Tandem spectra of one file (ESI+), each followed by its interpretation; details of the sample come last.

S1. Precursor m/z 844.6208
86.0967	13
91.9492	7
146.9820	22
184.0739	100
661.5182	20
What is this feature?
Likely formula C50H86NO7P ([M+H]+, ion C50H87NO7P+). Class: Glycerophospholipids. The spectrum may be mixed. It comes off at 10.0 min. CE 27.5.
Fragment ions: 184.0739 C5H15NO4P+; 86.0967 C5H12N+

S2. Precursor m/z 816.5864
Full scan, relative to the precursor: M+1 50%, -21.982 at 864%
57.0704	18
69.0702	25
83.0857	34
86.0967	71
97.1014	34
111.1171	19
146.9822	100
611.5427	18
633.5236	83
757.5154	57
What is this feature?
Probably PC O-38:5, C46H84NO7P, as [M+Na]+. This ion alone may not settle the call. It comes off at 10.2 min. CE 27.5.
Fragment ions: 757.5154 C43H75NaO7P+ (loss of C3H9N); 146.9822 C2H5NaO4P+; 111.1171 C8H15+; 97.1014 C7H13+; 86.0967 C5H12N+; 83.0857 C6H11+; 69.0702 C5H9+; 57.0704 C4H9+

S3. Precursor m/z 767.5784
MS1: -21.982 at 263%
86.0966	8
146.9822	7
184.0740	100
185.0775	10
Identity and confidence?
The ion is C44H81NO7P+. Class: Glycerophospholipids. The selected precursor is its M+1 isotope peak. It comes off at 10.2 min. CE 27.5.

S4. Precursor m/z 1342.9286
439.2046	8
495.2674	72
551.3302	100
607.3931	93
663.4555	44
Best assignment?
The ion is C84H130NO8P2+. This ion alone may not settle the call. Much of the strong signal is not assigned to this ion. It comes off at 10.1 min. CE 27.5.

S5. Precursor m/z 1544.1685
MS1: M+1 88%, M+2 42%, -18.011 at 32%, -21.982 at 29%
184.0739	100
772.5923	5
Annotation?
Best ion formula, uncertain: C86H165N2O16P2+. It comes off at 10.1 min. CE 27.5.
Fragment ions: 184.0739 C5H15NO4P+

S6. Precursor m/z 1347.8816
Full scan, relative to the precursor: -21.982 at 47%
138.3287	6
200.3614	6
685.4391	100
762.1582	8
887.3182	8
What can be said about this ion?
Best ion formula, uncertain: C84H126NaO8P2+. This ion alone may not settle the call. Much of the strong signal is not assigned to this ion. It comes off at 10.2 min. CE 27.5.

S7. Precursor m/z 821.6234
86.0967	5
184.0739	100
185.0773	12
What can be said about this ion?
Probably PC O-40:6, C48H86NO7P, as [M+H]+. The selected precursor is its M+1 isotope peak. It comes off at 10.0 min. CE 27.5.

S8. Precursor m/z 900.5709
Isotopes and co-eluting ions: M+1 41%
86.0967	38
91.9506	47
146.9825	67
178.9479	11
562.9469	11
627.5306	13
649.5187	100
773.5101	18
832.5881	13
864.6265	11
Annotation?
Low-mass fragments fit 86.0967 C5H12N+. Commonly read as 86.0967 (leucine or isoleucine immonium), though other structures fit. It comes off at 10.0 min. CE 27.5.

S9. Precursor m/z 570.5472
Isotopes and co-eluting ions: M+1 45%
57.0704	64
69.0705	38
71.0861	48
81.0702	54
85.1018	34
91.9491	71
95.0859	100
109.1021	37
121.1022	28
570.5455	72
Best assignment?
Low-mass fragments fit 121.1022 C9H13+, 109.1021 C8H13+, 95.0859 C7H11+, 85.1018 C6H13+, 81.0702 C6H9+, 71.0861 C5H11+, 69.0705 C5H9+, 57.0704 C4H9+. It comes off at 10.1 min. CE 27.5.

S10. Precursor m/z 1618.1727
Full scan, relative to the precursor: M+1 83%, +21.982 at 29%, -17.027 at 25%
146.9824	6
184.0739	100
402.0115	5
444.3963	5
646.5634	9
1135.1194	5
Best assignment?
Best ion formula, uncertain: C90H168N2NaO16P2+. It comes off at 10.0 min. CE 27.5.
Fragment ions: 146.9824 C2H5NaO4P+

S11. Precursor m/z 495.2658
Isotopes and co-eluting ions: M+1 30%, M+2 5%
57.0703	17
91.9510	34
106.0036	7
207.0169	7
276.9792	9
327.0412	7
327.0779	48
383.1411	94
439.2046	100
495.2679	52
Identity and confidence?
Likely formula C30H39O4P ([M+H]+, ion C30H40O4P+). It comes off at 10.1 min. CE 27.5.
Candidates for C30H39O4P [M+H]+, with the chance of each: tris(4-tert-butylphenyl) phosphate, CC(C)(C)c1ccc(OP(=O)(Oc2ccc(C(C)(C)C)cc2)Oc2ccc(C(C)(C)C)cc2)cc1, p=0.23; Tris(tert-butylphenyl) phosphate, CC(C)(C)c1ccccc1OP(=O)(Oc1ccccc1C(C)(C)C)Oc1ccccc1C(C)(C)C, p=0.08; other, p=0.69
Fragment ions: 495.2679 C30H40O4P+ precursor; 439.2046 C26H32O4P+ (loss of C4H8); 383.1411 C22H24O4P+ (loss of C8H16); 327.0779 C18H16O4P+ (loss of C12H24); 57.0703 C4H9+

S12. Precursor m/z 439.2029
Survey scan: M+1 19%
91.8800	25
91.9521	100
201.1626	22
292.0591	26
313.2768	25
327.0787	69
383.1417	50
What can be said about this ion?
The ion is C26H32O4P+. This scan alone may not settle the call. Much of the strong signal is not assigned to this ion. It comes off at 10.1 min. CE 27.5.

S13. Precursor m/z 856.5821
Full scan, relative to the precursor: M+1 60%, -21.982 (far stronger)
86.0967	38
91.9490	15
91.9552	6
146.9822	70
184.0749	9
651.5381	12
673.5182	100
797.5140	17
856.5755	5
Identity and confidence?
Likely formula C48H84NO8P ([M+Na]+, ion C48H84NNaO8P+). Class: Glycerophospholipids. It comes off at 10.2 min. CE 27.5.
Fragment ions: 856.5755 C48H84NNaO8P+ precursor; 797.5140 C45H75NaO8P+ (loss of C3H9N); 146.9822 C2H5NaO4P+; 86.0967 C5H12N+

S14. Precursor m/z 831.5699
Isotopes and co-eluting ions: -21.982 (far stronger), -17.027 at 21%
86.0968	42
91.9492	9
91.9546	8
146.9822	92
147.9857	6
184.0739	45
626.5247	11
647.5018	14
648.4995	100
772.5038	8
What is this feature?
Probably PC 38:5, C46H82NO8P, as [M+Na]+. The selected precursor is its M+1 isotope peak. It comes off at 10.1 min. CE 27.5.

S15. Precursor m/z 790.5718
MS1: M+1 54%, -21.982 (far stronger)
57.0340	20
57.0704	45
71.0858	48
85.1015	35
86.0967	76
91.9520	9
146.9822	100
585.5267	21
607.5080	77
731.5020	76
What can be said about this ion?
Likely formula C44H82NO7P ([M+Na]+, ion C44H82NNaO7P+). It comes off at 10.1 min. CE 27.5.
Fragment ions: 731.5020 C41H73NaO7P+ (loss of C3H9N); 146.9822 C2H5NaO4P+; 86.0967 C5H12N+; 85.1015 C6H13+; 71.0858 C5H11+; 57.0704 C4H9+; 57.0340 C3H5O+

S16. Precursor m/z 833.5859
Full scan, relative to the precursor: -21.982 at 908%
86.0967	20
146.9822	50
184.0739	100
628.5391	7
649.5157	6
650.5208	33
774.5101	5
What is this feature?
The ion is C46H84NNaO8P+. Class: Glycerophospholipids. The selected precursor is its M+1 isotope peak. It comes off at 10.0 min. CE 27.5.

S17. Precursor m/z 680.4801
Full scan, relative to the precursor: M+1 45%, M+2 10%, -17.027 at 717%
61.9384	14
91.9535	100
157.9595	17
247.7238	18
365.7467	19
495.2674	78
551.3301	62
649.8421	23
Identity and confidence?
The ion is C42H67NO4P+. This ion alone may not settle the call. Much of the strong signal is not assigned to this ion. It comes off at 10.1 min. CE 27.5.

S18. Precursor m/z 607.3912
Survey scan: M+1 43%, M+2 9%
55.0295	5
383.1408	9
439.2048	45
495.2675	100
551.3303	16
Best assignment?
Likely formula C38H55O4P ([M+H]+, ion C38H56O4P+). Class: Organic phosphoric acids and derivatives. It comes off at 10.1 min. CE 27.5.
Candidates for C38H55O4P [M+H]+, with the chance of each: CC(C)(C)c1ccc(OP(=O)(Oc2ccc(C(C)(C)C)cc2C(C)(C)C)Oc2ccc(C(C)(C)C)cc2C(C)(C)C)cc1 (in silico), p=0.16; (2-tert-butylphenyl) bis(2,4-ditert-butylphenyl) phosphate, CC(C)(C)c1ccc(OP(=O)(Oc2ccccc2C(C)(C)C)Oc2ccc(C(C)(C)C)cc2C(C)(C)C)c(C(C)(C)C)c1, p=0.04; other, p=0.80
Fragment ions: 551.3303 C34H48O4P+ (loss of C4H8); 495.2675 C30H40O4P+ (loss of C8H16); 439.2048 C26H32O4P+ (loss of C12H24); 383.1408 C22H24O4P+

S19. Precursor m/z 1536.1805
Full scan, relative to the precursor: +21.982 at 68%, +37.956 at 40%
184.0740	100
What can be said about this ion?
Probably PC O-36:4, C44H82NO7P, as [2M+H]+. This ion alone may not settle the call. It comes off at 10.2 min. CE 27.5.
Fragment ions: 184.0740 C5H15NO4P+

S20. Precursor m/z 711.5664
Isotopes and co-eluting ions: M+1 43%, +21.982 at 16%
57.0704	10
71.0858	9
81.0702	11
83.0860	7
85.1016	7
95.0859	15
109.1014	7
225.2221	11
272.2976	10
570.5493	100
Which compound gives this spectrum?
Mass differences fit C2H8NO4P to 570.5493. Low-mass fragments fit 109.1014 C8H13+, 95.0859 C7H11+, 85.1016 C6H13+, 83.0860 C6H11+, 81.0702 C6H9+, 71.0858 C5H11+, 57.0704 C4H9+. Candidate ion formulas, none certain: C44H75N2O5+, score 0.10. It comes off at 10.1 min. CE 27.5.

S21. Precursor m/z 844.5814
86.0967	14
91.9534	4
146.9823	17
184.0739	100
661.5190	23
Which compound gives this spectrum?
Best ion formula, uncertain: C49H83NO8P+. The spectrum may be mixed. It comes off at 10.0 min. CE 27.5.
Fragment ions: 184.0739 C5H15NO4P+; 86.0967 C5H12N+

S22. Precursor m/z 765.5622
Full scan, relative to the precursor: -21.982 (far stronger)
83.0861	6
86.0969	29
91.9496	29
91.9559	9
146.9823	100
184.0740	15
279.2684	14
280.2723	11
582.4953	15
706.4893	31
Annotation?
Probably PC O-34:3, C42H80NO7P, as [M+Na]+. The selected precursor is its M+1 isotope peak. It comes off at 10.2 min. CE 27.5.

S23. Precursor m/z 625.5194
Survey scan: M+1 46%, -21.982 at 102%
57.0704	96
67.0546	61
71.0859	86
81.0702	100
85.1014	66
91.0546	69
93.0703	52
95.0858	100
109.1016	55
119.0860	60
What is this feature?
Likely formula C41H70O5 ([M+H-H2O]+, ion C41H69O4+). It comes off at 10.1 min. CE 27.5.
Fragment ions: 119.0860 C9H11+; 109.1016 C8H13+; 95.0858 C7H11+; 93.0703 C7H9+; 91.0546 C7H7+; 85.1014 C6H13+; 81.0702 C6H9+; 71.0859 C5H11+; 67.0546 C5H7+; 57.0704 C4H9+

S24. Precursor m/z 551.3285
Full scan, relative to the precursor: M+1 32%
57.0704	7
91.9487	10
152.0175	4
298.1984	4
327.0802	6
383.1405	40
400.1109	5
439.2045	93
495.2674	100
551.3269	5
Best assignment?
[M+H]+ of C34H47O4P; best candidate, uncertain: bis(2,4-ditert-butylphenyl) phenyl phosphate, CC(C)(C)c1ccc(OP(=O)(Oc2ccccc2)Oc2ccc(C(C)(C)C)cc2C(C)(C)C)c(C(C)(C)C)c1. Class: Organic phosphoric acids and derivatives. It comes off at 10.1 min. CE 27.5.
Candidates for C34H47O4P [M+H]+, with the chance of each: bis(2,4-ditert-butylphenyl) phenyl phosphate, CC(C)(C)c1ccc(OP(=O)(Oc2ccccc2)Oc2ccc(C(C)(C)C)cc2C(C)(C)C)c(C(C)(C)C)c1, p=0.54; other, p=0.46
Fragment ions: 551.3269 C34H48O4P+ precursor; 495.2674 C30H40O4P+ (loss of C4H8); 439.2045 C26H32O4P+ (loss of C8H16); 383.1405 C22H24O4P+ (loss of C12H24); 327.0802 C18H16O4P+; 57.0704 C4H9+

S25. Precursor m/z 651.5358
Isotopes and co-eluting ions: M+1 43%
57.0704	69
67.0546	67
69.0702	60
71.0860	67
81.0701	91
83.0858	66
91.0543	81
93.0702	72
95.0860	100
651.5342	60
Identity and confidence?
Best ion formula, uncertain: C43H71O4+. It comes off at 10.1 min. CE 27.5.
Fragment ions: 651.5342 C43H71O4+ precursor; 95.0860 C7H11+; 93.0702 C7H9+; 91.0543 C7H7+; 83.0858 C6H11+; 81.0701 C6H9+; 71.0860 C5H11+; 69.0702 C5H9+; 67.0546 C5H7+; 57.0704 C4H9+

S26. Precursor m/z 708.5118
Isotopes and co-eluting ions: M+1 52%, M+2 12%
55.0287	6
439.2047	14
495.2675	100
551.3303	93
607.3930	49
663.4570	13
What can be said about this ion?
Mass differences fit C2H7N to 663.4570. Low-mass fragments fit 55.0287 C2H3N2+. It comes off at 10.1 min. CE 27.5.

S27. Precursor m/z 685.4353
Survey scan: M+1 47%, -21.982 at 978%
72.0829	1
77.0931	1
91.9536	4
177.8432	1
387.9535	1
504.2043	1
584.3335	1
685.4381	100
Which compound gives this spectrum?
Best ion formula, uncertain: C42H63NaO4P+. This ion alone may not settle the call. It comes off at 10.1 min. CE 27.5.

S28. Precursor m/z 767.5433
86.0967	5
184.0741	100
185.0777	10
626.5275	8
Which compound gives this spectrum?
The ion is C43H77NO8P+. Class: Glycerophospholipids. The selected precursor is its M+1 isotope peak. The spectrum may be mixed. It comes off at 10.2 min. CE 27.5.

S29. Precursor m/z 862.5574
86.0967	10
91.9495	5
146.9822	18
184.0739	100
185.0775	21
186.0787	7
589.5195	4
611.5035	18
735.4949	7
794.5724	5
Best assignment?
Best ion formula, uncertain: C46H82NNaO10P+. This ion alone may not settle the call. The spectrum may be mixed. It comes off at 10.1 min. CE 27.5.
Fragment ions: 146.9822 C2H5NaO4P+; 86.0967 C5H12N+

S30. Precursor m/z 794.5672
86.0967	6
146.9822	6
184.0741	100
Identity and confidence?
Best ion formula, uncertain: C45H81NO8P+. The spectrum may be mixed. It comes off at 10.1 min. CE 27.5.
Fragment ions: 184.0741 C5H15NO4P+; 86.0967 C5H12N+

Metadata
Species: Mus musculus
Instrument: Thermo Q Exactive Orbitrap
Sample metadata: material: blood plasma; treatment: dimethyl fumarate; medium: high-fat diet; chromatography: Reversed phase; Thermo Acclaim C30 (150 x 2.1mm,3um); diet: HFD
Project: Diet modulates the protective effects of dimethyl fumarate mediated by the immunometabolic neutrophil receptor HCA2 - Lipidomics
